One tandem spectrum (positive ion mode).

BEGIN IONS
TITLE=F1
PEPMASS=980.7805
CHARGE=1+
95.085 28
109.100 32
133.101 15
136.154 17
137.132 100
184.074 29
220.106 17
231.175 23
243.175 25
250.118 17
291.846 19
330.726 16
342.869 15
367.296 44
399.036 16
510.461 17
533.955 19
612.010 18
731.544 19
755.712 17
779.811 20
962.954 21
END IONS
By mass alone: 137.132 C10H17+, 133.101 C10H13+, 95.085 C7H11+. tR 4134 s.

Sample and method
Sample origin: Homo sapiens
Mass spectrometer: LTQ Orbitrap Velos
Method: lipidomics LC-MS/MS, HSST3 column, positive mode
Treatment: icMERS-CoV infection
Time: 0 h
Material: primary lung fibroblasts
Dataset: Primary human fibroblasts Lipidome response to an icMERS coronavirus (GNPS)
